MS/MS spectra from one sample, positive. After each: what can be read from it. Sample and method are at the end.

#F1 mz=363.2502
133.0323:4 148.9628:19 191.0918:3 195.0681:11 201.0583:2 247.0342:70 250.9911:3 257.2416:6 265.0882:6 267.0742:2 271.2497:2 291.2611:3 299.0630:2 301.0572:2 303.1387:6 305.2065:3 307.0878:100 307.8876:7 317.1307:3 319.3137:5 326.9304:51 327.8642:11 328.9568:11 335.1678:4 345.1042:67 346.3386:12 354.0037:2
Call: Tentative composition C22H35O4+. A better scan would help confirm this. Some main peaks are unassigned, so the spectrum may be mixed. Elutes at 146 s.

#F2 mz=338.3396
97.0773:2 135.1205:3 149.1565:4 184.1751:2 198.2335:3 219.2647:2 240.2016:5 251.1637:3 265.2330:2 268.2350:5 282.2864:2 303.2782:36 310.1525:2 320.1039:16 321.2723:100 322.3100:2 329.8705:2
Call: Tentative composition C22H44NO+. A better scan would help confirm this. Some main peaks are unassigned, so the spectrum may be mixed. Elutes at 134 s.

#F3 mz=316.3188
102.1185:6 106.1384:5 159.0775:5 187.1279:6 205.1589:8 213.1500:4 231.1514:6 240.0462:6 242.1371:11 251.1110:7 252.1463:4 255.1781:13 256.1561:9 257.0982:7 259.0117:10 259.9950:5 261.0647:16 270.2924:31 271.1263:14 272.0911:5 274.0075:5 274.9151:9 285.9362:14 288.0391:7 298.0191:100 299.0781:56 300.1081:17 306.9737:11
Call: Tentative composition C19H42NO2+. A better scan would help confirm this. Some main peaks are unassigned, so the spectrum may be mixed. Elutes at 120 s.

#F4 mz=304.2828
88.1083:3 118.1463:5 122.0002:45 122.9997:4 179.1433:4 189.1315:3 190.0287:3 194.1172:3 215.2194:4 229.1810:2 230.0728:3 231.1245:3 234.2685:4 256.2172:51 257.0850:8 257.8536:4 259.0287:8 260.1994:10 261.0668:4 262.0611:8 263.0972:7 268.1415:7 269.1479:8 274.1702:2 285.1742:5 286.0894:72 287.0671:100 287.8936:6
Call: Tentative composition C17H38NO3+. A better scan would help confirm this. Some main peaks are unassigned, so the spectrum may be mixed. Elutes at 152 s.

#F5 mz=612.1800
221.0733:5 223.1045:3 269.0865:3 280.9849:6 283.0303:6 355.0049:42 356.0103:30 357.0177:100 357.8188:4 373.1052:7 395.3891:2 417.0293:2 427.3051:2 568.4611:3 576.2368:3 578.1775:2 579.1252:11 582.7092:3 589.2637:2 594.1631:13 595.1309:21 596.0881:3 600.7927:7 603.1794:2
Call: Likely siloxane background ion. A better scan would help confirm this. Elutes at 166 s.

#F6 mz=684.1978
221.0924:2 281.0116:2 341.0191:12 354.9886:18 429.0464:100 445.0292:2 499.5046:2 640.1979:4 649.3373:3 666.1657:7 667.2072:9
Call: Likely siloxane background ion. A better scan would help confirm this. Elutes at 163 s.

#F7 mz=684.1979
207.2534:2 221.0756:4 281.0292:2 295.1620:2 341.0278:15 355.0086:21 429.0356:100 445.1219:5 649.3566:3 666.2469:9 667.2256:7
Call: Likely siloxane background ion. A better scan would help confirm this. Elutes at 92 s.

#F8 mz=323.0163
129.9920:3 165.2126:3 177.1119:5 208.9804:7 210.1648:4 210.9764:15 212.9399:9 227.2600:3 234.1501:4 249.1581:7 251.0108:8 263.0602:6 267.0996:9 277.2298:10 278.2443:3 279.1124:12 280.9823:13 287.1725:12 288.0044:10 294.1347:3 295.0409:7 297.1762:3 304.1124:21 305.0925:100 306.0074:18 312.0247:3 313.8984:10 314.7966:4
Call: Tentative composition C9H13N2O7P2+. A better scan would help confirm this. Elutes at 161 s.

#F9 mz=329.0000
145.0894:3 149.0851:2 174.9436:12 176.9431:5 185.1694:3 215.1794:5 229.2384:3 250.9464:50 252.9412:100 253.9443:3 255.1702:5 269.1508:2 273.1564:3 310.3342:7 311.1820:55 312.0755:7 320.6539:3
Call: Likely inorganic or metal-containing ion. A better scan would help confirm this. Elutes at 123 s.

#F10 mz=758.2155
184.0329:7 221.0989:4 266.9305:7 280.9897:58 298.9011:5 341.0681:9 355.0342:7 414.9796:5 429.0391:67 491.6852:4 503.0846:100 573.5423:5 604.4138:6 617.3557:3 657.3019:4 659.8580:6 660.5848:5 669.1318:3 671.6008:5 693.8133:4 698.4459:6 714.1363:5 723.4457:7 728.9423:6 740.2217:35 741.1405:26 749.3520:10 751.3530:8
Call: Likely siloxane background ion. A better scan would help confirm this. Elutes at 178 s.

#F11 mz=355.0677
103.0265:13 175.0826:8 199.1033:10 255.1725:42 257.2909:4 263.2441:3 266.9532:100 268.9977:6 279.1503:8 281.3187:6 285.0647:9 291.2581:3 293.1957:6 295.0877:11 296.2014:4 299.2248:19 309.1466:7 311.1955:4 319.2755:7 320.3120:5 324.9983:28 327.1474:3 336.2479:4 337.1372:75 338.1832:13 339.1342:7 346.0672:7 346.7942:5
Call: Likely siloxane background ion. A better scan would help confirm this. Elutes at 132 s.

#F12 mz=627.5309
203.2345:3 269.1356:4 341.2805:100[C24H37O+] 342.4160:5 372.3008:5 395.3082:5 441.4048:3 442.3980:9 503.4082:3 520.1223:3 527.3707:3 530.3622:3 539.2931:3 574.1537:4 583.1412:5 584.3040:2 592.3620:4 597.8630:5 606.2388:2 609.3761:29 610.3060:23 611.1887:4 613.2708:3 615.7369:25 616.5231:10 618.1047:9 619.3483:4 620.9920:3
Call: Tentative composition C41H71O4+. Elutes at 104 s.

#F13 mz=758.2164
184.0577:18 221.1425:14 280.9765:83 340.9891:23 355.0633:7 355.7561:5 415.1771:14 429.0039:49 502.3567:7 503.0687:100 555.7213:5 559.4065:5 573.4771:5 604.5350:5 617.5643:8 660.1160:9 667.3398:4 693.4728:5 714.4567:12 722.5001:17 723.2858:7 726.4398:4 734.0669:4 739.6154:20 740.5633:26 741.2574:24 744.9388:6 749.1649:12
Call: Likely siloxane background ion. A better scan would help confirm this. Elutes at 113 s.

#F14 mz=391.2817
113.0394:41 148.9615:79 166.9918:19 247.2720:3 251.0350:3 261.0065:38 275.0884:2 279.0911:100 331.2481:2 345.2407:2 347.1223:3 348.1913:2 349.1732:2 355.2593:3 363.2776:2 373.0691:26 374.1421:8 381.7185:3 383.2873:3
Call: Tentative composition C24H39O4+. A better scan would help confirm this. Some main peaks are unassigned, so the spectrum may be mixed. Elutes at 129 s.

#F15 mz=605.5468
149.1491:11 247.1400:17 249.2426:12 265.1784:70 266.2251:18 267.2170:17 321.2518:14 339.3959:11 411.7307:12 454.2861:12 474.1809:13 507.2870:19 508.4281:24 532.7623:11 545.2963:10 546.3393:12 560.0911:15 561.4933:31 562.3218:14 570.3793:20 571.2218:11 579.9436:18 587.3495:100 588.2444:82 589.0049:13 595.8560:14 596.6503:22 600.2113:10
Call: The ion is C39H73O4+. A better scan would help confirm this. Elutes at 110 s.

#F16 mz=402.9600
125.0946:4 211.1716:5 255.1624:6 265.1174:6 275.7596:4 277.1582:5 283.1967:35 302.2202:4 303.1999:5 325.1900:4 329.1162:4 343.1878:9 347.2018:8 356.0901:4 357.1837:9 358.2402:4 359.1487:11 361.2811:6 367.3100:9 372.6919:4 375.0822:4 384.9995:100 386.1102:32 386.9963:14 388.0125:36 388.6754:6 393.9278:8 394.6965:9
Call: Likely inorganic or metal-containing ion. A better scan would help confirm this. Elutes at 119 s.

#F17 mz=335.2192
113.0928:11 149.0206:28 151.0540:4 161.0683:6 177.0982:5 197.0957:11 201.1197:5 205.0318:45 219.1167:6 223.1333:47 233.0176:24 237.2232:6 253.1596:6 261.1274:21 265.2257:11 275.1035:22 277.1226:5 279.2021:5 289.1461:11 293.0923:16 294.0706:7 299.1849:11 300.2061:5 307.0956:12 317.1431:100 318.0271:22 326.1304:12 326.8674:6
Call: Tentative composition C20H31O4+. Some main peaks are unassigned, so the spectrum may be mixed. Elutes at 172 s.

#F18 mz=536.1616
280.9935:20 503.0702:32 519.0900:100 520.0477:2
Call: Likely siloxane background ion. A better scan would help confirm this. Elutes at 141 s.

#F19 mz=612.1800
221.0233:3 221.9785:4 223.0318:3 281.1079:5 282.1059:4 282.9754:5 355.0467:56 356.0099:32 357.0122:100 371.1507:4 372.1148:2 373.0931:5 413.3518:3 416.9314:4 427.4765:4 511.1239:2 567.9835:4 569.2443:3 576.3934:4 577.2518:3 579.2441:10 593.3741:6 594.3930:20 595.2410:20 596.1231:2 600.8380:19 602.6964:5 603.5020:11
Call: Likely siloxane background ion. A better scan would help confirm this. Elutes at 98 s.

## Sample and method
Source: Homo sapiens
Acquired on: LTQ Orbitrap Velos
Study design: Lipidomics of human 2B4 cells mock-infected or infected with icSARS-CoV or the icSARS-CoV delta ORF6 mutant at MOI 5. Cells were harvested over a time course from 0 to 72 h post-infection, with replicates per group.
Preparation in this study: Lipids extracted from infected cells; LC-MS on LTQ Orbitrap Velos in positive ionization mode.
Material: cells
Strain: 2B4
Time: 72 h post-infection
Method: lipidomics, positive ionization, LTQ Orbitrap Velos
Treatment: icSARS-CoV delta ORF6 mutant infection
Dose: MOI 5
Data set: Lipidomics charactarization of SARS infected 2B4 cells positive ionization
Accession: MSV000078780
